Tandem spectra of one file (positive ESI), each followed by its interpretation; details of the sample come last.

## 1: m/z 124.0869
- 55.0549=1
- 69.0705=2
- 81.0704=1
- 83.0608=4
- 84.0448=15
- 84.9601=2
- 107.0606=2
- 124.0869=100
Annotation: Ion formula probably C6H10N3+. Eluted at 364 s.

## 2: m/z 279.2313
- 57.0706=52 <C4H9+>
- 67.0548=21 <C5H7+>
- 69.0705=18 <C5H9+>
- 71.0861=66 <C5H11+>
- 81.0703=39 <C6H9+>
- 83.0860=15 <C6H11+>
- 85.0652=15 <C5H9O+>
- 85.1016=43 <C6H13+>
- 93.0702=28 <C7H9+>
- 95.0858=41 <C7H11+>
- 99.0807=28 <C6H11O+>
- 105.0701=19 <C8H9+>
- 107.0857=19 <C8H11+>
- 109.1013=23 <C8H13+>
- 113.0962=24 <C7H13O+>
- 121.1012=16
- 133.1010=33 <C10H13+>
- 147.1166=34 <C11H15+>
- 149.0231=100
- 151.1115=69 <C10H15O+>
- 165.1271=52 <C11H17O+>
- 279.2312=19 <C18H31O2+ (precursor)>
Annotation: Ion formula C18H31O2+; adduct and structure open. (p = 1.00). Eluted at 367 s.

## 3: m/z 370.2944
- 57.0706=56 <C4H9+>
- 67.0548=37 <C5H7+>
- 69.0705=41 <C5H9+>
- 71.0861=50 <C5H11+>
- 81.0704=61 <C6H9+>
- 83.0860=40 <C6H11+>
- 85.0652=22 <C5H9O+>
- 85.1016=32 <C6H13+>
- 89.0601=46
- 93.0702=31 <C7H9+>
- 95.0859=79 <C7H11+>
- 97.1014=37 <C7H13+>
- 107.0856=19 <C8H11+>
- 109.1014=63 <C8H13+>
- 121.0648=100 <C8H9O+>
- 121.1012=24
- 123.1168=31
- 133.0858=26
- 165.0908=61 <C10H13O2+>
- 227.1273=91 <C12H19O4+>
- 328.0811=21
- 335.2935=20
Annotation: C21H40NO4+; most likely C21H36O4 as [M+NH4]+. No structure assigned. (p = 0.89). Eluted at 358 s.

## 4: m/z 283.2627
- 55.0549=37 <C4H7+>
- 57.0706=82 <C4H9+>
- 67.0549=30 <C5H7+>
- 69.0704=91 <C5H9+>
- 71.0861=47 <C5H11+>
- 81.0703=83 <C6H9+>
- 83.0860=81 <C6H11+>
- 85.0652=32 <C5H9O+>
- 85.1016=32 <C6H13+>
- 95.0859=97 <C7H11+>
- 97.1015=55 <C7H13+>
- 99.0807=28 <C6H11O+>
- 109.1013=100 <C8H13+>
- 111.1170=29 <C8H15+>
- 121.1012=30
- 123.1168=58
- 135.1167=28
- 137.1323=30 <C10H17+>
- 149.1322=28 <C11H17+>
- 151.1479=29 <C11H19+>
- 242.2474=54
- 283.2625=41 <C18H35O2+ (precursor)>
Annotation: C18H35O2+; most likely C18H34O2 as [M+H]+. No structure assigned. (p = 0.81). Eluted at 366 s.

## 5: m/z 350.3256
- 57.0706=54 <C4H9+>
- 67.0548=3
- 69.0705=6 <C5H9+>
- 71.0861=46 <C5H11+>
- 81.0703=8 <C6H9+>
- 82.9897=4
- 83.0860=8 <C6H11+>
- 85.1016=30 <C6H13+>
- 89.0601=95
- 90.0635=5
- 95.0858=8 <C7H11+>
- 97.1015=4 <C7H13+>
- 107.0704=6 <C4H11O3+>
- 109.1013=7 <C8H13+>
- 121.1012=4
- 123.1168=4
- 133.0858=23
- 135.1167=3
- 151.0962=100 <C6H15O4+>
- 152.0996=7
- 333.2780=4
- 333.2993=9 <C19H41O4+ (loss of NH3)>
Annotation: Tentatively 2-[2-(2-tridecoxyethoxy)ethoxy]ethanol, CCCCCCCCCCCCCOCCOCCOCCO or a related isomer (C19H40O4, [M+NH4]+). Class: Organooxygen compounds. (p = 0.57). Eluted at 368 s.
Structure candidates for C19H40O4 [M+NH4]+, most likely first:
2-[2-(2-tridecoxyethoxy)ethoxy]ethanol, CCCCCCCCCCCCCOCCOCCOCCO, p=0.57
2-[2-[2-(11-methyldodecoxy)ethoxy]ethoxy]ethanol, CC(C)CCCCCCCCCCOCCOCCOCCO, p=0.07
not listed, p=0.36

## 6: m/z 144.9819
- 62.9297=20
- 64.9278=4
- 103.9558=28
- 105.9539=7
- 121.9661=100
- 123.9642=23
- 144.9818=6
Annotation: Likely inorganic or metal-containing ion. (p = 0.80). Eluted at 364 s.

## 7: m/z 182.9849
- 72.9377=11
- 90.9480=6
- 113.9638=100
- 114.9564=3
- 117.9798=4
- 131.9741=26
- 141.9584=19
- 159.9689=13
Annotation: Likely inorganic or metal-containing ion. (p = 0.80). Eluted at 367 s.

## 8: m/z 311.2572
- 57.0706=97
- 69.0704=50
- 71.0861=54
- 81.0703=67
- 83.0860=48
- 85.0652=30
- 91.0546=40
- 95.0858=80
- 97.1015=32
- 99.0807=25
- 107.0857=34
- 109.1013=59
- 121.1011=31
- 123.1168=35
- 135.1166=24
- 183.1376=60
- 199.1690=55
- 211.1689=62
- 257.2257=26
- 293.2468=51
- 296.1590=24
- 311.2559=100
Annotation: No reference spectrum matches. No confident formula. Losses from the precursor: H2O to 293.2468, 3 H2O to 257.2257. Fragments with one fitting formula: 109.1013 C8H13+, 107.0857 C8H11+, 99.0807 C6H11O+, 97.1015 C7H13+, 95.0858 C7H11+, 91.0546 C7H7+, 85.0652 C5H9O+, 83.0860 C6H11+, 81.0703 C6H9+, 71.0861 C5H11+, 69.0704 C5H9+. Possible markers: 91.0546 (benzyl or tropylium). Eluted at 362 s.

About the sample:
MS platform: Q Exactive
Study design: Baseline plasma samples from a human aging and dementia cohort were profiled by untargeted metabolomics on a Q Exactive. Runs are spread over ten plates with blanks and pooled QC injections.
Sample metadata: run type: blank
Title: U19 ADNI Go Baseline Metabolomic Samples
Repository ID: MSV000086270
